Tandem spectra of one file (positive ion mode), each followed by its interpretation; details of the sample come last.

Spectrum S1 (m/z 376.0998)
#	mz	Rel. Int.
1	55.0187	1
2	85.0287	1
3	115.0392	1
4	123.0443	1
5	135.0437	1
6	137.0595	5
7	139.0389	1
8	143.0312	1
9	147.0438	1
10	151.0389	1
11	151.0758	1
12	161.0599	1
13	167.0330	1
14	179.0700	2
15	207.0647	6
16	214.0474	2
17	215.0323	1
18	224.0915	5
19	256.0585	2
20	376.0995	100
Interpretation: Losses from the precursor: C6H10O5 to 214.0474. Tentative formulas, best first: C16H19NNaO8+ 0.52. The first would be C16H19NO8 as [M+Na]+. Under C16H19NNaO8+: assigned ions: 256.0585 C12H11NNaO4+, 224.0915 C11H14NO4+, 215.0323 C10H8NaO4+, 214.0474 C10H9NNaO3+, 207.0647 C11H11O4+, 179.0700 C10H11O3+, 161.0599 C10H9O2+, 151.0758 C9H11O2+, 151.0389 C8H7O3+, 147.0438 C9H7O2+, 143.0312 C4H8NaO4+, 139.0389 C7H7O3+, 137.0595 C8H9O2+, 135.0437 C8H7O2+, 123.0443 C7H7O2+, 115.0392 C5H7O3+, 85.0287 C4H5O2+, 55.0187 C3H3O+. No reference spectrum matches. Energy setting: 27.5.

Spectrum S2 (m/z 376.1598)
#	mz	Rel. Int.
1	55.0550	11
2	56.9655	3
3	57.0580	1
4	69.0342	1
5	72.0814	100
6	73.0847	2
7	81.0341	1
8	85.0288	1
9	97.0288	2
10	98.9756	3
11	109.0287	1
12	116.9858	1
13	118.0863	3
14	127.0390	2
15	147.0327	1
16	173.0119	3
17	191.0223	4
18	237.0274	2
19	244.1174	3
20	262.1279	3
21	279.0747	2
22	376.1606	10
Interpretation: Fragments with one fitting formula: 72.0814 C4H10N+, 55.0550 C4H7+. Tentative formulas, best first: C16H26NO9+ 0.69. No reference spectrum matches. Energy setting: 27.5.

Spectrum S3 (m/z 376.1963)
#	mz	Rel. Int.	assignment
1	57.0342	6	C3H5O+
2	61.0290	3
3	69.0342	10	C4H5O+
4	71.0498	3
5	81.0340	3
6	85.0289	13	C4H5O2+
7	97.0286	5	C5H5O2+
8	119.0856	3
9	122.0363	3
10	137.0596	100	C8H9O2+
11	138.0630	3
12	145.0496	3
13	147.0804	9	C10H11O+
14	172.0866	12
15	179.1065	20	C11H15O2+
16	205.0493	5	C11H9O4+
17	213.0722	7
18	214.0763	7
19	214.1440	5	C11H20NO3+
20	216.0773	7
21	243.0875	35	C11H15O6+
22	376.1945	21	precursor
Interpretation: Tentatively COc1cc(CCC(C)O)ccc1OC1OC(CO)C(O)C(O)C1O or a related isomer (C17H26O8, [M+NH4]+). Energy setting: 27.5.
Ranked candidates for C17H26O8 [M+NH4]+: COc1cc(CCC(C)O)ccc1OC1OC(CO)C(O)C(O)C1O: 0.34; none of these: 0.66

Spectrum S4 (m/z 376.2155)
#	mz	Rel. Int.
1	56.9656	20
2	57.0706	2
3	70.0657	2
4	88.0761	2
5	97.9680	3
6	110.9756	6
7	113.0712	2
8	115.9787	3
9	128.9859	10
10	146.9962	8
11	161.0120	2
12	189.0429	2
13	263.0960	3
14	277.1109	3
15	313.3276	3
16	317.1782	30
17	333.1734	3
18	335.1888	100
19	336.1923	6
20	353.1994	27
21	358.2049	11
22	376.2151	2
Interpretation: Losses from the precursor: H2O to 358.2049. Tentative formulas, best first: C18H34NO5S+ 0.44. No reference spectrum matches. Energy setting: 27.5.

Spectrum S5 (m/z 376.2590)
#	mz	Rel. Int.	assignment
1	57.0707	41	C4H9+ (*C(C)(C)C)
2	58.0741	1
3	108.0447	1
4	124.0871	1
5	125.0710	5	C6H9N2O+
6	126.0549	4	C6H8NO2+
7	191.1179	1
8	192.1016	1
9	208.1441	2	C11H18N3O+
10	209.1282	11	C11H17N2O2+
11	210.1125	1
12	218.1286	4	C12H16N3O+
13	219.1126	3	C12H15N2O2+
14	260.1517	1
15	275.1749	7	C16H23N2O2+ (*c1cc(NC(=O)C(C)(C)C)cc(NC(=O)C(C)(C)C)c1)
16	292.2016	8	C16H26N3O2+ (*Nc1cc(NC(=O)C(C)(C)C)cc(NC(=O)C(C)(C)C)c1)
17	293.1845	7
18	302.1857	15	C17H24N3O2+ (loss of C4H10O)
19	303.1889	1
20	343.2237	1
21	358.2483	1
22	376.2587	100	precursor
Interpretation: Likely CC(C)(C)C(=O)Nc1cc(NC(=O)C(C)(C)C)cc(NC(=O)C(C)(C)C)c1 (C21H33N3O3, [M+H]+). Energy setting: 27.5.
Ranked candidates for C21H33N3O3 [M+H]+: CC(C)(C)C(=O)Nc1cc(NC(=O)C(C)(C)C)cc(NC(=O)C(C)(C)C)c1: 0.75; none of these: 0.25

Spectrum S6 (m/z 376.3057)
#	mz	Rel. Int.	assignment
1	55.0550	23	C4H7+
2	57.0706	17	C4H9+
3	59.0500	9	C3H7O+
4	67.0550	78	C5H7+
5	71.0498	62	C4H7O+
6	71.0864	9	C5H11+
7	81.0704	43	C6H9+
8	83.0860	9	C6H11+
9	93.0700	10	C7H9+
10	97.1018	18	C7H13+
11	99.0810	10	C6H11O+
12	107.0857	10	C8H11+
13	109.1015	63	C8H13+
14	125.0961	17	C8H13O+
15	155.1064	10	C9H15O2+
16	173.1172	100	C9H17O3+
17	187.1330	54	C10H19O3+
18	203.1272	24	C10H19O4+
19	205.0504	42
20	242.8439	9
21	277.2154	19	C18H29O2+ (loss of C2H13NO3)
22	323.6576	9
Interpretation: Ion C20H42NO5+, likely [M+NH4]+ of C20H38O5; structure open. Energy setting: 27.5.

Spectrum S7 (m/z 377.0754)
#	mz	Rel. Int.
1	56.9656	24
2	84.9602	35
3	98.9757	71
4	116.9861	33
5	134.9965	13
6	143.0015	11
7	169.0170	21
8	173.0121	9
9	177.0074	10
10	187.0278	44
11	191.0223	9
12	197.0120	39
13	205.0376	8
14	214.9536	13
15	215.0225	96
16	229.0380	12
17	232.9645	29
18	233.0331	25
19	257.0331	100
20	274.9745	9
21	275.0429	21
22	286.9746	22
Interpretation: Likely metal adduct ion. Energy setting: 27.5.

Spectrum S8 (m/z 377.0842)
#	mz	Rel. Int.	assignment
1	99.0445	5	C5H7O2+
2	103.0545	12	C8H7+
3	109.0287	4	C6H5O2+
4	115.0393	6	C5H7O3+
5	146.0601	5
6	147.0635	5
7	163.0752	5	C10H11O2+
8	165.0699	4	C13H9+
9	166.0733	4
10	185.0209	5	C9H6NaO3+
11	194.0677	4
12	196.0843	4
13	197.0423	4	C7H10NaO5+
14	198.0625	3
15	203.0711	3	C12H11O3+
16	211.0755	5	C14H11O2+
17	212.0793	6
18	215.0316	21	C10H8NaO4+
19	215.0531	7	C7H12NaO6+
20	254.0900	5
21	359.0740	5	C16H16NaO8+ (loss of H2O)
22	377.0838	100	precursor
Interpretation: Ion C16H18NaO9+, likely [M+Na]+ of C16H18O9; structure open. Energy setting: 27.5.
Ranked candidates for C16H18O9 [M+Na]+: Scopolin, COc1cc2ccc(=O)oc2cc1OC1OC(CO)C(O)C(O)C1O: 0.10; Chlorogenic Acid, O=C(C=Cc1ccc(O)c(O)c1)OC1CC(O)(C(=O)O)CC(O)C1O: 0.07; O=C(C=Cc1ccc(O)c(O)c1)OC1CC(O)C(O)CC1(O)C(=O)O: 0.03; none of these: 0.80

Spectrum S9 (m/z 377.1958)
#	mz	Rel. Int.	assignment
1	79.0550	44	C6H7+
2	81.0706	79	C6H9+
3	93.0704	50	C7H9+
4	95.0861	64	C7H11+
5	107.0492	32	C7H7O+
6	107.0861	39	C8H11+
7	109.1015	38	C8H13+
8	121.1012	32	C9H13+
9	123.1170	33	C9H15+
10	135.0441	100	C8H7O2+
11	135.1170	60	C10H15+
12	139.0389	47	C7H7O3+
13	159.1166	32	C12H15+
14	163.0391	58	C9H7O3+
15	175.0751	34	C11H11O2+
16	187.1120	47	C13H15O+
17	195.0651	60	C10H11O4+
18	211.1478	44	C16H19+
19	257.1538	32	C17H21O2+
20	285.1487	84	C18H21O3+ (loss of C3H8O3)
21	327.1582	31	C20H23O4+ (loss of CH6O2)
22	345.1704	41	C20H25O5+ (loss of CH4O)
Interpretation: Ion C21H29O6+, likely [M+H]+ of C21H28O6; structure open. Energy setting: 27.5.
Ranked candidates for C21H28O6 [M+H]+: CC(=O)OC1=CC2(CCC(=O)CC2OC2CC3CC(C2C)C3(C)C)OC1=O: 0.05; CC(=O)OC1=CC2(CCC(=O)CC2OC2CC3CCC2(C)C3(C)C)OC1=O: 0.05; none of these: 0.90

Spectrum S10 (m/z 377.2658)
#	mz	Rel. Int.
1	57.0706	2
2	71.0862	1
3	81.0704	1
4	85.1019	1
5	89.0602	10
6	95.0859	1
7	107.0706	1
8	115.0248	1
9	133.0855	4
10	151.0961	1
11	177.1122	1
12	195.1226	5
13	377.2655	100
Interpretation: Fragments with one fitting formula: 107.0706 C4H11O3+, 95.0859 C7H11+, 89.0602 C4H9O2+, 71.0862 C5H11+, 57.0706 C4H9+. Often a marker: 89.0602 (polyethylene glycol unit); isomers are possible. Tentative formulas, best first: C18H37N2O6+ 0.10. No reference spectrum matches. Energy setting: 27.5.

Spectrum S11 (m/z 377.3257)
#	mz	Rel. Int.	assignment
1	55.0552	3
2	57.0707	92	C4H9+
3	69.0705	8	C5H9+
4	70.0659	3
5	71.0862	81	C5H11+
6	81.0706	3
7	83.0859	3
8	85.1018	47	C6H13+
9	87.0444	4	C4H7O2+
10	89.0602	100
11	99.1170	6	C7H15+
12	107.0706	9	C4H11O3+
13	111.1164	2
14	113.1327	5	C8H17+
15	115.0869	7
16	119.0161	5
17	130.0862	3
18	133.0859	47
19	151.0966	6	C6H15O4+
20	156.0929	2
21	177.1118	9
22	195.1226	45	C8H19O5+
Interpretation: Tentatively 2-[2-[2-(2-tridecoxyethoxy)ethoxy]ethoxy]ethanol, CCCCCCCCCCCCCOCCOCCOCCOCCO or a related isomer (C21H44O5, [M+H]+). Energy setting: 27.5.
Ranked candidates for C21H44O5 [M+H]+: 2-[2-[2-(2-tridecoxyethoxy)ethoxy]ethoxy]ethanol, CCCCCCCCCCCCCOCCOCCOCCOCCO: 0.58; none of these: 0.42

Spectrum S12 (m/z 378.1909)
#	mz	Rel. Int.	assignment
1	50.0722	8
2	81.0707	10	C6H9+
3	87.9725	8
4	91.0550	17	C7H7+
5	93.0705	23	C7H9+
6	94.0016	8
7	105.0706	11	C8H9+
8	106.0480	10
9	107.0864	9	C8H11+
10	109.1017	15	C8H13+
11	121.0650	23	C8H9O+
12	121.1015	18	C9H13+
13	131.0497	12	C9H7O+
14	133.1015	10	C10H13+
15	162.0312	11	C9H6O3+•
16	179.0701	15	C10H11O3+
17	190.0257	11	C10H6O4+•
18	205.0495	100	C11H9O4+
19	221.0462	9
20	237.0392	13	C11H9O6+
21	238.0426	13
Interpretation: Ion C20H28NO6+, likely [M+NH4]+ of C20H24O6; structure open. Energy setting: 27.5.

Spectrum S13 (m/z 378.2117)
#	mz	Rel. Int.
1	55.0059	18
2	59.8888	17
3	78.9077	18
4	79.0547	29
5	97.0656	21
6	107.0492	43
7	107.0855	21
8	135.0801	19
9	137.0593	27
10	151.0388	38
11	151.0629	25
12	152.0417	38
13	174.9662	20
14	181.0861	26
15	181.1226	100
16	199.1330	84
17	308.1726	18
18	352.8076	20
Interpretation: Tentative formulas, best first: C17H32NO8+ 0.59. The first would be C17H28O8 as [M+NH4]+. Under C17H32NO8+: fragments: 199.1330 C11H19O3+, 181.1226 C11H17O2+, 181.0861 C10H13O3+, 151.0388 C8H7O3+, 137.0593 C8H9O2+, 135.0801 C9H11O+, 107.0855 C8H11+, 107.0492 C7H7O+, 97.0656 C6H9O+, 79.0547 C6H7+. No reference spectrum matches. Energy setting: 27.5.

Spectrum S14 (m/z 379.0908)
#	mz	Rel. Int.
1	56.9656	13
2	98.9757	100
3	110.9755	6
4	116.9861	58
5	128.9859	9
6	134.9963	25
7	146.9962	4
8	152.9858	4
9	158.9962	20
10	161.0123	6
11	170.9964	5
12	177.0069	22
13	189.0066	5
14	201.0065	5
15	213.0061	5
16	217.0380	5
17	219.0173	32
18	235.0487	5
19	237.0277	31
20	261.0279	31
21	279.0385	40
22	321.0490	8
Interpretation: Probably not a sample metabolite as such: calcium adduct ion, CaC13H23O10+. Energy setting: 27.5.

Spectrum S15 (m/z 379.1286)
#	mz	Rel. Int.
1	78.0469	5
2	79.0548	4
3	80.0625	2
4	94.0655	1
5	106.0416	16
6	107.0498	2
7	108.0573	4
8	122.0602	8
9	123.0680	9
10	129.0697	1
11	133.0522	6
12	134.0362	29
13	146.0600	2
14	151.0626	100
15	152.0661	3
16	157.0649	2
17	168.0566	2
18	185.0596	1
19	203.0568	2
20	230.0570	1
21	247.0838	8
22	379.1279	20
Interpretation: Tentative formulas, best first: C21H19N2O5+ 0.68. The first would be C21H18N2O5 as [M+H]+. Under C21H19N2O5+: main product ions: 122.0602 C7H8NO+, 79.0548 C6H7+. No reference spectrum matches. Energy setting: 27.5.

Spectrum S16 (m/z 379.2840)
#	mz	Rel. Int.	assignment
1	57.0707	42	C4H9+
2	67.0551	22	C5H7+
3	69.0706	34	C5H9+
4	71.0863	28	C5H11+
5	79.0547	15	C6H7+
6	81.0704	23	C6H9+
7	85.1017	22	C6H13+
8	89.0602	100
9	91.0546	13	C7H7+
10	93.0704	30	C7H9+
11	95.0859	18	C7H11+
12	101.0964	20	C6H13O+
13	105.0703	11	C8H9+
14	107.0857	31	C8H11+
15	121.1013	17	C9H13+
16	133.0859	37
17	135.0802	26	C9H11O+
18	149.1326	13	C11H17+
19	165.0911	18	C10H13O2+
20	209.1536	19	C13H21O2+
21	347.2576	94	C22H35O3+ (loss of CH4O)
22	379.2844	30	precursor
Interpretation: Tentative composition C23H39O4+. Energy setting: 27.5.

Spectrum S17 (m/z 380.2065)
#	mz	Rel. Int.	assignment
1	55.0550	1
2	67.0550	2
3	69.0341	1
4	69.0705	1
5	79.0550	1
6	81.0705	3
7	91.0547	2
8	93.0703	1
9	95.0496	2
10	95.0860	4	C7H11+
11	105.0703	3
12	107.0859	2
13	109.1015	2
14	119.0857	1
15	121.1009	1
16	122.0364	4
17	131.0489	2
18	137.0596	100	C8H9O2+
19	138.0631	2
20	145.1013	2
21	163.0750	2
22	181.0857	4
Interpretation: Tentatively Secoisolariciresinol, COc1cc(CC(CO)C(CO)Cc2ccc(O)c(OC)c2)ccc1O or a related isomer (C20H26O6, [M+NH4]+). Class: Dibenzylbutane lignans. Energy setting: 27.5.
Ranked candidates for C20H26O6 [M+NH4]+: Secoisolariciresinol, COc1cc(CC(CO)C(CO)Cc2ccc(O)c(OC)c2)ccc1O: 0.33; Ligraminol E, COc1cc(CC(CO)Oc2ccc(CCCO)cc2OC)ccc1O: 0.26; Tetrahydrodehydrodiconiferyl alcohol, COc1cc(CC(CO)c2cc(CCCO)cc(OC)c2O)ccc1O: 0.08; none of these: 0.33

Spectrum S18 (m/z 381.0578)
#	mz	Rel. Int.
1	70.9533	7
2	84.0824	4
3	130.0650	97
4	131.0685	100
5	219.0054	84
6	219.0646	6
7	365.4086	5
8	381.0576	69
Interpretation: Losses from the precursor: C6H10O5 to 219.0054. Fragments with one fitting formula: 130.0650 C9H8N+. Often a marker: 130.0650 (indole methylene); isomers are possible. Formula: undetermined. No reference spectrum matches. Energy setting: 27.5.

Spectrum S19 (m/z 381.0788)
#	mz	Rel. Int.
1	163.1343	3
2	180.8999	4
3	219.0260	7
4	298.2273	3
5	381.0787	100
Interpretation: Tentative composition C15H18NaO10+. Energy setting: 27.5.

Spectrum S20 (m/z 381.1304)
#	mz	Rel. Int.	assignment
1	81.0704	1	C6H9+
2	93.0705	1	C7H9+
3	95.0861	1	C7H11+
4	105.0702	1	C8H9+
5	109.1012	1	C8H13+
6	119.0857	1	C9H11+
7	121.0654	1	C8H9O+
8	133.1003	1
9	252.0782	1	C16H12O3+•
10	363.1199	2	C20H20NaO5+ (loss of H2O)
11	381.1302	100	precursor
Interpretation: Tentative composition C20H22NaO6+. Energy setting: 27.5.

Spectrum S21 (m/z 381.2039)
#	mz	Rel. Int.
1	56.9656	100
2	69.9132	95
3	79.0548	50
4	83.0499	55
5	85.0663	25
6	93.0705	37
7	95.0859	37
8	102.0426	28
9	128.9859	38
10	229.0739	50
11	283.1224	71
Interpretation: Fragments with one fitting formula: 95.0859 C7H11+, 93.0705 C7H9+, 83.0499 C5H7O+, 79.0548 C6H7+. Formula: undetermined. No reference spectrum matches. Energy setting: 27.5.

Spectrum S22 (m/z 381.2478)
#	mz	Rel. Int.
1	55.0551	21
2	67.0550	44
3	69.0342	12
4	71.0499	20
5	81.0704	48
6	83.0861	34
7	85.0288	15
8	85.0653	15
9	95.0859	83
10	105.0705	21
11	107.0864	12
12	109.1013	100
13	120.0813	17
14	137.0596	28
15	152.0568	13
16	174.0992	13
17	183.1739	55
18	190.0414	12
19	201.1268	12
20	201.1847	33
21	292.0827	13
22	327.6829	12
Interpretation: Losses from the precursor: C6H12O6 to 201.1847. Tentative formulas, best first: C18H37O8+ 0.79. The first would be C18H36O8 as [M+H]+. Under C18H37O8+: peaks explained: 201.1847 C12H25O2+, 201.1268 C14H17O+, 183.1739 C12H23O+, 137.0596 C8H9O2+, 109.1013 C8H13+, 107.0864 C8H11+, 105.0705 C8H9+, 95.0859 C7H11+, 85.0653 C5H9O+, 85.0288 C4H5O2+, 83.0861 C6H11+, 81.0704 C6H9+, 71.0499 C4H7O+, 69.0342 C4H5O+, 67.0550 C5H7+, 55.0551 C4H7+. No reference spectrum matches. Energy setting: 27.5.

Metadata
Species named by the depositors: Clematis chinensis
Instrument: Q Exactive
Study: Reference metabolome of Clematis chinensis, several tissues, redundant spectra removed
